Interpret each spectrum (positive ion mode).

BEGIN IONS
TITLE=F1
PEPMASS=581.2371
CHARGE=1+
91.0551 1
93.0706 1
111.0426 3 C4H8NaO2+
159.0421 19 C8H8NaO2+
160.0457 1
175.0373 1
177.0547 1
369.1329 1 C19H22NaO6+
384.1576 4
385.1624 1
581.2383 100 precursor
END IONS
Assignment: Tentatively COc1cc(CC(CO)C(CO)Cc2ccc(OC(CO)C(O)c3ccc(O)c(OC)c3)c(OC)c2)ccc1O (C30H38O10, [M+Na]+). Elutes at 710 s.
Structure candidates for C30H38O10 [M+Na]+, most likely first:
COc1cc(CC(CO)C(CO)Cc2ccc(OC(CO)C(O)c3ccc(O)c(OC)c3)c(OC)c2)ccc1O, p=52%
not listed, p=48%

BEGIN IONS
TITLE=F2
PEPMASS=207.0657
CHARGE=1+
81.0345 8 C5H5O+ (C6H6O3 lost)
84.9605 74
91.0550 27 C7H7+ (C4H4O4 lost)
102.9711 35
105.0703 12 C8H9+ (C3H2O4 lost)
119.0498 35 C8H7O+ (C3H4O3 lost)
120.9814 28
121.0654 14 C8H9O+ (C3H2O3 lost)
129.0705 15 C10H9+ (CH2O4 lost)
136.0522 13 C8H8O2+•
138.9916 7
143.9973 39
147.0446 33 C9H7O2+ (C2H4O2 lost)
147.1173 15
149.0237 13 C8H5O3+ (C3H6O lost)
149.0600 11 C9H9O2+ (C2H2O2 lost)
151.0760 18 C9H11O2+ (C2O2 lost)
157.0654 13
162.0079 9
164.0475 35 C9H8O3+•
174.0681 10
175.0400 9 C10H7O3+ (CH4O lost)
179.0708 30 C10H11O3+ (CO lost)
189.0900 27
190.0857 17
190.1091 9
192.0424 14 C10H8O4+•
207.0654 100 precursor
END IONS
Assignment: The ion is C11H11O4+. Elutes at 710 s.

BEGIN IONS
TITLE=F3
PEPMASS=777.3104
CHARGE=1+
107.0499 100 C7H7O+
159.0423 22 C8H8NaO2+
175.0374 12 C8H8NaO3+
213.0911 8
383.1164 4
397.1646 10 C21H26NaO6+
777.3115 81 precursor
END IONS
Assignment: Ion formula probably C40H50NaO14+. Elutes at 710 s.
Structure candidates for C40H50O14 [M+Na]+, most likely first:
COc1cc(C(O)C(CO)Oc2ccc(CC(CO)C(CO)Cc3ccc(OC(CO)C(O)c4ccc(O)c(OC)c4)c(OC)c3)cc2OC)ccc1O, p=6%
COc1cc(CC(CO)C(CO)Cc2ccc(OC(CO)C(O)c3ccc(OC(CO)C(O)c4ccc(O)c(OC)c4)c(OC)c3)c(OC)c2)ccc1O (in silico), p=5%
COc1cc(CC(O)(CO)C(CO)Cc2ccc(O)c(OCOc3ccc(CC(CO)C(O)(CO)Cc4ccc(O)c(OC)c4)cc3OC)c2)ccc1O, p=4%
not listed, p=85%

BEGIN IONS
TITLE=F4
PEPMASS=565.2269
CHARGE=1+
54.9718 4
85.0294 5 C4H5O2+
107.0498 7 C7H7O+
133.1021 5 C10H13+
137.0602 100 C8H9O2+
167.0707 17 C9H11O3+
193.0867 5 C11H13O3+
217.0866 5 C13H13O3+
224.9393 5
292.0713 5
339.1241 16
491.3253 5
565.2318 98 precursor
END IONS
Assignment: Ion formula probably C26H38NaO12+. A better scan would help confirm this. Elutes at 711 s.

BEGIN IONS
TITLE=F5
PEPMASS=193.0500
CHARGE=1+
58.0661 8
69.0343 6 C4H5O+ (C6H4O3 lost)
79.0550 9 C6H7+ (C4H2O4 lost)
91.0549 12 C7H7+ (C3H2O4 lost)
93.0707 7 C7H9+ (C3O4 lost)
95.0863 6
98.0608 24
103.0549 8 C8H7+ (C2H2O4 lost)
105.0706 76 C8H9+ (C2O4 lost)
106.0738 11
107.0861 7
108.0451 6
109.1018 8
115.0548 14 C9H7+ (CH2O4 lost)
119.0861 9
133.0654 81
133.1018 12
134.0687 11
135.0446 28 C8H7O2+ (C2H2O2 lost)
135.1173 6
147.1172 5
148.0760 7
161.0602 100
162.0637 11
166.0865 7
175.1483 5
176.0706 9
193.0502 60 precursor
END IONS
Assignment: The ion is C10H9O4+. Elutes at 711 s.

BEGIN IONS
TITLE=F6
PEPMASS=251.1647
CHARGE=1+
59.0501 60 C3H7O+ (C12H16O2 lost)
67.0552 46 C5H7+ (C10H16O3 lost)
79.0550 27 C6H7+ (C9H16O3 lost)
81.0343 95 C5H5O+ (C10H18O2 lost)
81.0708 57 C6H9+ (C9H14O3 lost)
89.0605 83
91.0549 34 C7H7+ (C8H16O3 lost)
93.0707 52 C7H9+ (C8H14O3 lost)
95.0499 40 C6H7O+ (C9H16O2 lost)
95.0864 60 C7H11+ (C8H12O3 lost)
98.9850 100
104.1078 55
105.0706 39 C8H9+ (C7H14O3 lost)
107.0497 31 C7H7O+ (C8H16O2 lost)
109.1019 45 C8H13+ (C7H10O3 lost)
119.0859 31 C9H11+ (C6H12O3 lost)
121.0650 28 C8H9O+ (C7H14O2 lost)
131.0861 41 C10H11+ (C5H12O3 lost)
135.1171 27 C10H15+ (C5H8O3 lost)
145.1015 37 C11H13+ (C4H10O3 lost)
173.0716 52
187.0877 53
205.1234 30 C13H17O2+ (C2H6O lost)
215.0820 62
233.0922 58
233.1544 34 C15H21O2+ (H2O lost)
234.0764 36
251.1623 66
END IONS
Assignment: Ion C15H23O3+, likely [M+H]+ of C15H22O3; structure open. Elutes at 711 s.

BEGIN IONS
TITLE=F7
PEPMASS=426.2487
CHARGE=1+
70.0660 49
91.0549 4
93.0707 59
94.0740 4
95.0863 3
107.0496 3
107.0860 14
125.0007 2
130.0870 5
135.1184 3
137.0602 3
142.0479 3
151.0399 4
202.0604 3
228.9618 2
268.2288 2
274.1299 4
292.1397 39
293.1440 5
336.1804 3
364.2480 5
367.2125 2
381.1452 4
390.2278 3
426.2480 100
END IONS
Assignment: Fragments with one fitting formula: 130.0870 C6H12NO2+, 107.0860 C8H11+, 107.0496 C7H7O+, 93.0707 C7H9+, 91.0549 C7H7+. Elutes at 711 s.

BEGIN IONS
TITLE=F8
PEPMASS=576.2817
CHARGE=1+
107.0498 17 C7H7O+
119.0498 7 C8H7O+
122.0366 4
131.0495 13 C9H7O+
133.0655 3
137.0602 100 C8H9O2+
138.0637 9
138.0919 9
147.0443 4
149.0607 3
151.0758 15 C9H11O2+
161.0601 11 C10H9O2+
162.0680 3
163.0760 20 C10H11O2+
164.0708 23 C9H10NO2+
165.0742 8
175.0763 14 C11H11O2+
285.1132 3
307.1661 10
308.1690 14
311.1283 3
351.1622 5
353.0453 3
369.1694 9
381.1693 7
475.2098 4
493.2247 21 C29H33O7+ (CH9NO3 lost)
494.2308 3
END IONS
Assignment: Ion formula probably C30H42NO10+. Elutes at 711 s.

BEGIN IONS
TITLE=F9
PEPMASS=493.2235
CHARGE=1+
91.0548 4 C7H7+
107.0500 5 C7H7O+
119.0496 4 C8H7O+
121.0655 7 C8H9O+
131.0495 6 C9H7O+
133.0653 4
137.0602 100 C8H9O2+
138.0635 6
151.0759 27 C9H11O2+
161.0603 7 C10H9O2+
163.0759 17 C10H11O2+
167.0707 3
175.0761 5 C11H11O2+
189.0917 6 C12H13O2+
195.0809 4
221.0598 4
227.1064 6
253.0860 3
255.1018 6
285.1125 7
287.1289 24 C17H19O4+
288.1311 5
313.1437 5
351.1616 6 C22H23O4+ (C7H10O3 lost)
373.1295 4 C20H21O7+ (C9H12 lost)
447.1643 4
475.2163 5
493.2252 4 precursor
END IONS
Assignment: Ion formula probably C29H33O7+. Elutes at 712 s.

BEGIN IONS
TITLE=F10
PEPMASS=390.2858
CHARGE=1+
57.0708 7 C4H9+
71.0864 12 C5H11+
81.0706 2
91.0550 2
105.0704 3
107.0497 3
123.0447 3
133.1019 3
137.0600 8 C8H9O2+
149.0239 100 C8H5O3+
167.0346 15 C8H7O4+
167.0707 7 C9H11O3+
181.0498 8 C9H9O4+
196.0739 3
221.0813 3
249.1124 2
309.2064 4
390.2854 3 precursor
END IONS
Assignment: Ion formula probably C20H40NO6+. The call may need more than this one scan. Elutes at 713 s.

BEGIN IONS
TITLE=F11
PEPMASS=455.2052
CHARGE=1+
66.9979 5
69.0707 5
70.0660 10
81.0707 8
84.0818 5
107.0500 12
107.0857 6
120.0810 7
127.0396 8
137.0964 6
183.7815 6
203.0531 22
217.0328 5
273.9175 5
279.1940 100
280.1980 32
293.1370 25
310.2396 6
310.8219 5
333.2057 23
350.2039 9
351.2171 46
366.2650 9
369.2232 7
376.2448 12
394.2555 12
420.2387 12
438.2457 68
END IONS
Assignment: Fragments with one fitting formula: 137.0964 C9H13O+, 127.0396 C6H7O3+, 120.0810 C8H10N+, 107.0857 C8H11+, 107.0500 C7H7O+, 81.0707 C6H9+. Elutes at 713 s.

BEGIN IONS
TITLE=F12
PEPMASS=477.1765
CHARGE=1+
72.0815 7
84.0450 17
107.0497 13 C7H7O+
123.0447 12 C7H7O2+
129.0663 15
130.0505 19
137.0598 7 C8H9O2+
140.0471 16 C7H8O3+•
147.0769 14
153.0550 7 C8H9O3+
155.0705 32 C8H11O3+
167.0710 100 C9H11O3+
173.0605 20 C11H9O2+
201.0549 38 C12H9O3+
204.0417 8
219.0648 25
231.0656 15 C13H11O4+
235.0753 12
263.0707 18
281.0791 8
337.1078 7
340.0938 6
341.1031 7 C19H17O6+ (C5H12O4 lost)
355.1190 48 C20H19O6+ (C4H10O4 lost)
367.1188 15 C21H19O6+ (C3H10O4 lost)
373.1295 96 C20H21O7+ (C4H8O3 lost)
374.1306 26
447.1653 16
END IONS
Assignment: Ion C24H29O10+, likely [M+H]+ of C24H28O10; structure open. Elutes at 713 s.
Structure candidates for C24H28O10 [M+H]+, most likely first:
COc1cc(C2Oc3c(OC)cc(C=CC(=O)O)cc3C2CO)cc(OC)c1OC(CO)CO (in silico), p=13%
not listed, p=87%

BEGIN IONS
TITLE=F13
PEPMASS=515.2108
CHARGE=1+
69.0343 3
81.0342 3
85.0290 8 C4H5O2+
86.0971 4
93.0700 3
97.0293 3
103.0396 4 C4H7O3+
107.0499 100 C7H7O+
108.0532 5
121.1017 2
127.0394 10 C6H7O3+
137.0965 5 C9H13O+
145.0497 4
149.0969 3
151.1123 11 C10H15O+
165.1280 21 C11H17O+
209.1546 66 C13H21O2+
210.1566 4
243.1764 2
244.1773 3
244.9691 3
247.0588 43 C11H12NaO5+
289.1780 3
290.1822 5
317.1746 3
318.1793 8
353.1588 4 C16H26NaO7+ (C6H10O5 lost)
515.2133 30 precursor
END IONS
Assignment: Ion C22H36NaO12+, likely [M+Na]+ of C22H36O12; structure open. A better scan would help confirm this. Elutes at 714 s.

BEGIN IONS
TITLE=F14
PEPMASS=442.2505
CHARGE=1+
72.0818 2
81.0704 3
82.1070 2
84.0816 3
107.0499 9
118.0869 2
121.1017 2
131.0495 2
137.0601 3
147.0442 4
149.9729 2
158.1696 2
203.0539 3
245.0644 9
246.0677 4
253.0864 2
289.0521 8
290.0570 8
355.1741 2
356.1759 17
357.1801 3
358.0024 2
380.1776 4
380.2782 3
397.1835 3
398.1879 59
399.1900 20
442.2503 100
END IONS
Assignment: Fragments with one fitting formula: 107.0499 C7H7O+, 84.0816 C5H10N+, 81.0704 C6H9+. Elutes at 714 s.

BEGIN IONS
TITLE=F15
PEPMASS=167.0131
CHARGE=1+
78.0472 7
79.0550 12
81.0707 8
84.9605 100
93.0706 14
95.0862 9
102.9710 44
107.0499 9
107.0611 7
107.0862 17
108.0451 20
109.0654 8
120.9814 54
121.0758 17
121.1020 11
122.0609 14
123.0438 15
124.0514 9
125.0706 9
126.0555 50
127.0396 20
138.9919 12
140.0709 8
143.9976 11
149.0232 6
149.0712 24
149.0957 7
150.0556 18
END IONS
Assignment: Unassigned. Elutes at 714 s.

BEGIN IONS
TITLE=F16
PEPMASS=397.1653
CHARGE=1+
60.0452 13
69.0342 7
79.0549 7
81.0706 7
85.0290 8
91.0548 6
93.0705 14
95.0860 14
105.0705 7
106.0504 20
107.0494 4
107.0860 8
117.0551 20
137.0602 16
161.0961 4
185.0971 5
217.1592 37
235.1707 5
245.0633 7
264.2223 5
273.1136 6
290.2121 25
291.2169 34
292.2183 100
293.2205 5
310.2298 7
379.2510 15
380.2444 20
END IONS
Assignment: Fragments with one fitting formula: 117.0551 C5H9O3+, 107.0860 C8H11+, 106.0504 C3H8NO3+, 105.0705 C8H9+, 95.0860 C7H11+, 93.0705 C7H9+, 91.0548 C7H7+, 85.0290 C4H5O2+, 81.0706 C6H9+, 79.0549 C6H7+, 69.0342 C4H5O+, 60.0452 C2H6NO+. Elutes at 714 s.

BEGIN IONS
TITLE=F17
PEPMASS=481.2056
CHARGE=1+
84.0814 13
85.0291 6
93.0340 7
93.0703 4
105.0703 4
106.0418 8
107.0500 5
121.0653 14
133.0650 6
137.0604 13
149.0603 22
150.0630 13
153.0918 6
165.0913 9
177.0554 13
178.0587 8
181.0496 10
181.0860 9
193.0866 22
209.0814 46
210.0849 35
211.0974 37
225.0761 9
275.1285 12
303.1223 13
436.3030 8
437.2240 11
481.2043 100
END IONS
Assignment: Fragments with one fitting formula: 153.0918 C9H13O2+, 137.0604 C8H9O2+, 121.0653 C8H9O+, 107.0500 C7H7O+, 105.0703 C8H9+, 93.0703 C7H9+, 93.0340 C6H5O+, 85.0291 C4H5O2+, 84.0814 C5H10N+. Commonly read as 84.0814 (lysine or pipecolate immonium), though other structures fit. Elutes at 714 s.

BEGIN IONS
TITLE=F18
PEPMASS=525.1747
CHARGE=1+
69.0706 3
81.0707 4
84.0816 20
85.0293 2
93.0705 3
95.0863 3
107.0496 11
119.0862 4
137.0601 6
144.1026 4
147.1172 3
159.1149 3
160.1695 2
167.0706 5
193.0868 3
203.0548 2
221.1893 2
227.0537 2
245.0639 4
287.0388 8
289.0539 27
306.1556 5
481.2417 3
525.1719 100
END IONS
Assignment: Fragments with one fitting formula: 147.1172 C11H15+, 144.1026 C7H14NO2+, 119.0862 C9H11+, 107.0496 C7H7O+, 95.0863 C7H11+, 93.0705 C7H9+, 85.0293 C4H5O2+, 84.0816 C5H10N+, 81.0707 C6H9+, 69.0706 C5H9+. Commonly read as 84.0816 (lysine or pipecolate immonium), though other structures fit. Elutes at 715 s.

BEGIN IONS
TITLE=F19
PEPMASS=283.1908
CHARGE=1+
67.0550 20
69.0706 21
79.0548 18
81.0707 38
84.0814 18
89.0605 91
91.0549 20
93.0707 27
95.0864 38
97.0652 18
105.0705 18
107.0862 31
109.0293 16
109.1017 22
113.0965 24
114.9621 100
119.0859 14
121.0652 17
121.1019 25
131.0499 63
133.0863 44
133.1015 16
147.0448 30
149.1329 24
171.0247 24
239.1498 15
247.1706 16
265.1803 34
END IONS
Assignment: Mass differences fit H2O to 265.1803, 2 H2O to 247.1706. Fragments with one fitting formula: 149.1329 C11H17+, 133.1015 C10H13+, 133.0863 C6H13O3+, 121.1019 C9H13+, 121.0652 C8H9O+, 119.0859 C9H11+, 113.0965 C7H13O+, 109.1017 C8H13+, 109.0293 C6H5O2+, 107.0862 C8H11+, 105.0705 C8H9+, 97.0652 C6H9O+, 95.0864 C7H11+, 93.0707 C7H9+, 91.0549 C7H7+, 89.0605 C4H9O2+, 84.0814 C5H10N+, 81.0707 C6H9+, 79.0548 C6H7+, 69.0706 C5H9+, 67.0550 C5H7+. Commonly read as 133.0863 (polyethylene glycol unit), 91.0549 (benzyl or tropylium), 89.0605 (polyethylene glycol unit), though other structures fit. Elutes at 715 s.

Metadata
Organism or sample type: Cyrtopodium glutiniferum
Mass spectrometer: Q Exactive Plus
Preparation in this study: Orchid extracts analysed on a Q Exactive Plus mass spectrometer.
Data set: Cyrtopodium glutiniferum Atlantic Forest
